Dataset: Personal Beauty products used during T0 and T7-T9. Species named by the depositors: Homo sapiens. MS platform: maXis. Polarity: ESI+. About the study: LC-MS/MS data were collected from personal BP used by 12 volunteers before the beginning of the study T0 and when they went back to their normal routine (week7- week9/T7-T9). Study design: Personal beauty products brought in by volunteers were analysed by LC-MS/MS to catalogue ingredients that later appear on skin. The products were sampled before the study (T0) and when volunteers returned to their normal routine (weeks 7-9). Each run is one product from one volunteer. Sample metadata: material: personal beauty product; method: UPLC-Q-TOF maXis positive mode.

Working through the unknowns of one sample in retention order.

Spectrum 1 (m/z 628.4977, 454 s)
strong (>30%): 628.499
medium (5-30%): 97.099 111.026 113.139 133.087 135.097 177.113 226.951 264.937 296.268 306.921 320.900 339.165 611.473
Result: Ion formula probably C32H70NO10+. Some main peaks are unassigned, so the spectrum may be mixed.

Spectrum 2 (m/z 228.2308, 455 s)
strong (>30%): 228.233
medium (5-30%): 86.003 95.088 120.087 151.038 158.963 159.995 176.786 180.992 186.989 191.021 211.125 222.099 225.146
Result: Ion formula probably C14H30NO+. This scan alone may not settle the call.

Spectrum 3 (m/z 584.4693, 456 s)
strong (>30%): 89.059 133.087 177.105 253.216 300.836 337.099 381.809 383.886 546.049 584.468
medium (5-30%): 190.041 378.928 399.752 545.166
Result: Ion formula probably C30H66NO9+. This scan alone may not settle the call. Some main peaks are unassigned, so the spectrum may be mixed.

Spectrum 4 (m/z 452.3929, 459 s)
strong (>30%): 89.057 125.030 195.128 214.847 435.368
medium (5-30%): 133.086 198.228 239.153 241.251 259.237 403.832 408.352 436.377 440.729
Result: Ion formula C24H54NO6+; adduct and structure open. This scan alone may not settle the call. Some main peaks are unassigned, so the spectrum may be mixed.

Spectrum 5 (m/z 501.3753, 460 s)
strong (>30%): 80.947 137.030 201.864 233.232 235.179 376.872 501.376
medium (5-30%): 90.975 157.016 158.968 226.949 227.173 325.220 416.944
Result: Ion formula C26H54NaO7+; adduct and structure open. This ion alone may not settle the call. Some main peaks are unassigned, so the spectrum may be mixed.

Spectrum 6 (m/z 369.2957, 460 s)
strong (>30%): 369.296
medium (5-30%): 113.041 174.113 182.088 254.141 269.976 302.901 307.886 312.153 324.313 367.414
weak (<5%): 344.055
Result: Ion formula C20H42NaO4+; adduct and structure open. This ion alone may not settle the call.

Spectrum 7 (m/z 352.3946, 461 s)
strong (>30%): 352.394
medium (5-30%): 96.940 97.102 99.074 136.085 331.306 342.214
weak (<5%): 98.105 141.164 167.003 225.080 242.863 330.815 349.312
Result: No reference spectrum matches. No confident formula.

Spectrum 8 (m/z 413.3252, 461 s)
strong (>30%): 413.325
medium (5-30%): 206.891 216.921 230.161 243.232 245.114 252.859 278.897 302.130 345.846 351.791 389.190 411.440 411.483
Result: Ion formula C22H46NaO5+; adduct and structure open. This ion alone may not settle the call.

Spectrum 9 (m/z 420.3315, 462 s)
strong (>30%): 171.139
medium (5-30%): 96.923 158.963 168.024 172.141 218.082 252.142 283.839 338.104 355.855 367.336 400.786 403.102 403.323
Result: Ion formula probably C22H46NO6+. This scan alone may not settle the call. Some main peaks are unassigned, so the spectrum may be mixed.

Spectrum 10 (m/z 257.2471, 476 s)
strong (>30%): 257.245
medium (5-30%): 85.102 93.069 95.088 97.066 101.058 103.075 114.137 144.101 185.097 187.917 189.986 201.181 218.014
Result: Ion formula probably C16H33O2+.

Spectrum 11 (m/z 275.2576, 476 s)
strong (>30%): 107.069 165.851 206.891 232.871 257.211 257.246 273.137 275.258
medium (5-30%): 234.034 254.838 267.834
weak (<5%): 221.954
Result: Ion formula probably C16H35O3+. This scan alone may not settle the call. Some main peaks are unassigned, so the spectrum may be mixed.

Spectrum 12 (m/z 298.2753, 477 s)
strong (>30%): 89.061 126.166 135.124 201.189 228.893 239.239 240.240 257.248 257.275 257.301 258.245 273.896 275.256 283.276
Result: Ion formula probably C18H36NO2+. Some main peaks are unassigned, so the spectrum may be mixed.

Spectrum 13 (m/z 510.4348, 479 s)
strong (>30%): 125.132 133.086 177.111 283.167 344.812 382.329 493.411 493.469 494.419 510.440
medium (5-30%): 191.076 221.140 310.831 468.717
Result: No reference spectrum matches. No confident formula.

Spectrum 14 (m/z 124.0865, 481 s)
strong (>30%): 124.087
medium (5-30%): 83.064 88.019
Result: Ion formula probably C6H10N3+. This scan alone may not settle the call.

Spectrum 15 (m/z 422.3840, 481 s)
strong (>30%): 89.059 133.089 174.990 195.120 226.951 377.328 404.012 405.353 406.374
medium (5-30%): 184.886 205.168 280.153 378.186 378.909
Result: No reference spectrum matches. No confident formula. Neutral losses: C2H7N to 377.328.
